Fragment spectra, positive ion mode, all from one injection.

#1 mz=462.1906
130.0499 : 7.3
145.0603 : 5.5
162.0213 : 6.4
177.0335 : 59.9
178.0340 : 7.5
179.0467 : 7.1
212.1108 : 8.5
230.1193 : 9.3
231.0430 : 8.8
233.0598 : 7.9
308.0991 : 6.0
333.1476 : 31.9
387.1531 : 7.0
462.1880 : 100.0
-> Precursor loses C5H7NO3 to 333.1476. Small ions: 145.0603 C5H9N2O3+, 130.0499 C5H8NO3+. tR 2.2 min.

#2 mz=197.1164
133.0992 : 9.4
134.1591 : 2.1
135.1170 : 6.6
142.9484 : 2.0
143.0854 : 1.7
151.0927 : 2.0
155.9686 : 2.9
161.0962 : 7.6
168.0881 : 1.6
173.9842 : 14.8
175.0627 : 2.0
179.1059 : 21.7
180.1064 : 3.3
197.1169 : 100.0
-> Precursor loses H2O to 179.1059, CH2O2 + H2O to 133.0992. Tentatively Loliolide, CC1(C)CC(O)CC2(C)OC(=O)C=C12 (C11H16O3, [M+H]+). This scan alone may not settle the call. tR 2.3 min.
Ranked candidates for C11H16O3 [M+H]+: Loliolide, CC1(C)CC(O)CC2(C)OC(=O)C=C12: 0.52; CC1(C)CC(O)CC2(C)OC1=CC2=O: 0.09; other: 0.39

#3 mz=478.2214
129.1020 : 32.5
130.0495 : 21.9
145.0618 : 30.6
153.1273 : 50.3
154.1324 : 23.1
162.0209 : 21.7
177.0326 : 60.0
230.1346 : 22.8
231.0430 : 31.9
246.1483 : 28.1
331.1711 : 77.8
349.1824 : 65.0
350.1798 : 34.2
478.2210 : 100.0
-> Small ions: 153.1273 C10H17O+, 130.0495 C5H8NO3+, 129.1020 C6H13N2O+. tR 2.3 min.

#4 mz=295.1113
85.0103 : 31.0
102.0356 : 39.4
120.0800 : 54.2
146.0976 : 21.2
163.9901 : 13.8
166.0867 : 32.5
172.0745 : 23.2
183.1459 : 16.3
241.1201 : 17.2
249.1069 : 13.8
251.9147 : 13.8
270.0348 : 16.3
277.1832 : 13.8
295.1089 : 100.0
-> Best ion formula, uncertain: C14H19N2O3S+. This scan alone may not settle the call. tR 2.4 min.

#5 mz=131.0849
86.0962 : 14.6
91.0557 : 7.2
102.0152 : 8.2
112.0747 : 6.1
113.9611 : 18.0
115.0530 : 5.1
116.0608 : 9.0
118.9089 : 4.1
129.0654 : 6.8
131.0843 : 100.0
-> Small ions: 115.0530 C9H7+. tR 2.4 min.

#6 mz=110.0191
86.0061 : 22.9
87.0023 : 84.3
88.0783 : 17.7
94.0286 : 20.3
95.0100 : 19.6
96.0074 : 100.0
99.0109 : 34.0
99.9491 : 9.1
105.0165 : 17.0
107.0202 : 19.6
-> Probably not a sample metabolite as such: magnesium adduct ion, MgC2H7O2Na+. This scan alone may not settle the call. tR 2.6 min.

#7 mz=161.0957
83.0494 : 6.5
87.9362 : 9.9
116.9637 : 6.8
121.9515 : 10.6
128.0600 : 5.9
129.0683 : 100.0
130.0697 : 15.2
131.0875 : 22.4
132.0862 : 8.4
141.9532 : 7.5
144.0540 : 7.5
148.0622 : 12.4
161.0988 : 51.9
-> Precursor loses CH4O to 129.0683. Small ions: 83.0494 C5H7O+. tR 2.6 min.

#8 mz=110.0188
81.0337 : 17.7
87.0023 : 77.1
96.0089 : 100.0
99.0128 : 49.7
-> Probably not a sample metabolite as such: magnesium adduct ion, MgC2H7O2Na+. This scan alone may not settle the call. tR 2.6 min.

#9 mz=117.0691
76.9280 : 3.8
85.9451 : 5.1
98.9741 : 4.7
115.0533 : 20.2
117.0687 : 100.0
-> Composition C9H9+; not identified further. This scan alone may not settle the call. tR 2.7 min.

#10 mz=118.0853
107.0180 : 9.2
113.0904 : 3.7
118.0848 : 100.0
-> Best ion formula, uncertain: C5H12NO2+. This scan alone may not settle the call. tR 2.9 min.

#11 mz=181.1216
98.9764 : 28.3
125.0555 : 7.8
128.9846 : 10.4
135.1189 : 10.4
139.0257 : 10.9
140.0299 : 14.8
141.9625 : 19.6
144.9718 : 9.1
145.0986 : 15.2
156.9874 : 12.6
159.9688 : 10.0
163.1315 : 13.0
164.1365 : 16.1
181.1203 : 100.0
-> Composition C11H17O2+; not identified further. This scan alone may not settle the call. tR 3.0 min.

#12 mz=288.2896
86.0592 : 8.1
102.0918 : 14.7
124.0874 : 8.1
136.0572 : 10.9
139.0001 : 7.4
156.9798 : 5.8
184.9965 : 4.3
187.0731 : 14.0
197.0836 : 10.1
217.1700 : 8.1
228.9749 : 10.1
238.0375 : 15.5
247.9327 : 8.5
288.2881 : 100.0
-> Composition C17H38NO2+; not identified further. This scan alone may not settle the call. tR 3.1 min.

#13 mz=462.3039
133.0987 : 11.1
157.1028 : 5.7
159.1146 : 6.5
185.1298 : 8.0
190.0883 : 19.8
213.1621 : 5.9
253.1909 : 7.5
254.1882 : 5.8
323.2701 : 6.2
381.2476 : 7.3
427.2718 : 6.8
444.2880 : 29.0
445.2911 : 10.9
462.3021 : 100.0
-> Not annotated. tR 3.2 min.

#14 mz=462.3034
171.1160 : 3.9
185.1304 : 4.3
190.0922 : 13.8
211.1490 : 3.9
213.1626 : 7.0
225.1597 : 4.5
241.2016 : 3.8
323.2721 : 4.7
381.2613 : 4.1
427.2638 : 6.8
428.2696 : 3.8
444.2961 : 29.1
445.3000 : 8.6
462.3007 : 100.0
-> Precursor loses H2O + NH3 to 427.2638. Small ions: 171.1160 C13H15+. tR 3.2 min.

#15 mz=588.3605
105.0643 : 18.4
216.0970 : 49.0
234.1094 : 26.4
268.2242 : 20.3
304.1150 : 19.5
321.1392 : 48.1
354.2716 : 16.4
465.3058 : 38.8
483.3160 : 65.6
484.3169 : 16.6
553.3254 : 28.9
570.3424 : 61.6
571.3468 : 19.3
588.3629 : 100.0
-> Not annotated. tR 3.4 min.

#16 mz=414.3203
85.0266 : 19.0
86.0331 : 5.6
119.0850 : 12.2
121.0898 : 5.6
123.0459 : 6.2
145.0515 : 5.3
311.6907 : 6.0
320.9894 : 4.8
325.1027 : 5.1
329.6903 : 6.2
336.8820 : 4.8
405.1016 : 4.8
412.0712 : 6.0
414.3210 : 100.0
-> Small ions: 119.0850 C9H11+. tR 3.5 min.

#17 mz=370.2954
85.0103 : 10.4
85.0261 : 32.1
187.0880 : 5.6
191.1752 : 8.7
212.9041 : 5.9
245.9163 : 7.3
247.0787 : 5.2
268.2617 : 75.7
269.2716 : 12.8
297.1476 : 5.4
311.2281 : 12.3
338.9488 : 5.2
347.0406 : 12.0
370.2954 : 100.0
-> Best ion formula, uncertain: C21H40NO4+. tR 3.5 min.

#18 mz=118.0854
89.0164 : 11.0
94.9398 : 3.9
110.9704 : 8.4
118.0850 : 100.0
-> Best ion formula, uncertain: C5H12NO2+. This scan alone may not settle the call. tR 3.5 min.

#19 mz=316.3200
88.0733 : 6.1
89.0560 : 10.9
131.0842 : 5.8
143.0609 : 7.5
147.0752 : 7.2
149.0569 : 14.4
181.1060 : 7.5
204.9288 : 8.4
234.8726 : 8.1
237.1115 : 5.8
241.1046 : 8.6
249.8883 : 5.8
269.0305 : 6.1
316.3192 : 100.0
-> Best ion formula, uncertain: C19H42NO2+. This scan alone may not settle the call. tR 3.7 min.

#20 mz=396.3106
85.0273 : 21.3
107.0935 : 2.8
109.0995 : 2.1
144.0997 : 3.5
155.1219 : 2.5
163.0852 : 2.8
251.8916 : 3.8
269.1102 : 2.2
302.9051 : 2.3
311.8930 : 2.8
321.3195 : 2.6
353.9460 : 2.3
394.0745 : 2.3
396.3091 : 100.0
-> Best ion formula, uncertain: C23H42NO4+. tR 3.7 min.

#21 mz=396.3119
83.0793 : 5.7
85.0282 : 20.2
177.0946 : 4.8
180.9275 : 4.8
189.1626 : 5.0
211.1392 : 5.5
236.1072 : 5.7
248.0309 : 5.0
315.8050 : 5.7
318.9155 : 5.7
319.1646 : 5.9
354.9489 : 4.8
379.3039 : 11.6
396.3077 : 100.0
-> Best ion formula, uncertain: C23H42NO4+. This scan alone may not settle the call. tR 3.8 min.

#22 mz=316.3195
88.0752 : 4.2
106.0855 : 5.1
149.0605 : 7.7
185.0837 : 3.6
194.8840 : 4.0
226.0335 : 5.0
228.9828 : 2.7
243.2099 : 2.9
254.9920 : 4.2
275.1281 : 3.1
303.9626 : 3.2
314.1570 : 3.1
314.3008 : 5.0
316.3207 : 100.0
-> Best ion formula, uncertain: C19H42NO2+. This scan alone may not settle the call. tR 3.8 min.

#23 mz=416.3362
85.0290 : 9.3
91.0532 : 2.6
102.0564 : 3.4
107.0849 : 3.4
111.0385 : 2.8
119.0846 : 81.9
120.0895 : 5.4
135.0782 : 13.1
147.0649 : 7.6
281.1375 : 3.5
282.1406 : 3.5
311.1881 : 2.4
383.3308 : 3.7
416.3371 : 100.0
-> Best ion formula, uncertain: C23H46NO5+. This spectrum alone may not be enough to confirm it. tR 3.8 min.

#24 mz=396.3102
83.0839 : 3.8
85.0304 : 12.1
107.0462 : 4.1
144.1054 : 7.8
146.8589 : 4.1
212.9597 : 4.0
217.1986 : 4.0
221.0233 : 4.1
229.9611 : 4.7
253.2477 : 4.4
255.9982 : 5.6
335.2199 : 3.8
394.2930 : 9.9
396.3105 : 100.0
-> Best ion formula, uncertain: C23H42NO4+. tR 3.9 min.

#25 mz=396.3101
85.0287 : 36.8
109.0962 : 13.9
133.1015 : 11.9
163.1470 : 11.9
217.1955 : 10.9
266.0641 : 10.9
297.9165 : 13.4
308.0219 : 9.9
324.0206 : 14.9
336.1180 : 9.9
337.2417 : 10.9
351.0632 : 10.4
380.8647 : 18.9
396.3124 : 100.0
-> Small ions: 163.1470 C12H19+, 85.0287 C4H5O2+. tR 3.9 min.

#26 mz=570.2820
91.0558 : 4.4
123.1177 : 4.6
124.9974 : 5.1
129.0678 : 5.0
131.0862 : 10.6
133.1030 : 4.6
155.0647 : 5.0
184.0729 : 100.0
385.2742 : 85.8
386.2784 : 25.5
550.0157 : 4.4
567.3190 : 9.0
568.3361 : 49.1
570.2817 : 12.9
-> Best ion formula, uncertain: C28H45NO9P+. Likely class: Glycerophospholipids. This scan alone may not settle the call. tR 3.9 min.

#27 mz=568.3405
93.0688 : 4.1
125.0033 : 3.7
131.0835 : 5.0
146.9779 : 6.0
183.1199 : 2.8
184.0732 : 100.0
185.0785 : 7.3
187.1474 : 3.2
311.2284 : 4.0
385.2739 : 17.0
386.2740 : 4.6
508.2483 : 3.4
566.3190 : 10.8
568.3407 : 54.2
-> A weak lead: LPC 22:6, C30H50NO7P, [M+H]+. This scan alone may not settle the call. tR 4.0 min.

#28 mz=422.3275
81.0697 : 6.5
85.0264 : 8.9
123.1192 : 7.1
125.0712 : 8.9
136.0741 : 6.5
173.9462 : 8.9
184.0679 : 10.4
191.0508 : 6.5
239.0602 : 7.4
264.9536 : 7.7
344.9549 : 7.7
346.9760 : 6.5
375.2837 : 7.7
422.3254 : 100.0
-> Composition C25H44NO4+; not identified further. This scan alone may not settle the call. tR 4.0 min.

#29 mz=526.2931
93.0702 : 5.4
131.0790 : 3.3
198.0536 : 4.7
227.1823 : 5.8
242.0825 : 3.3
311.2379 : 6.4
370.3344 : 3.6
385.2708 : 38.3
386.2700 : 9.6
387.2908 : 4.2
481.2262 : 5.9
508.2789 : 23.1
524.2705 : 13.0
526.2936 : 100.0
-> Best ion formula, uncertain: C27H45NO7P+. Likely class: Glycerophospholipids. tR 4.0 min.

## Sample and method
Source: Mus musculus
Acquired on: Bruker impact HD (Q-TOF)
Time: embryonic day 15.5
Title: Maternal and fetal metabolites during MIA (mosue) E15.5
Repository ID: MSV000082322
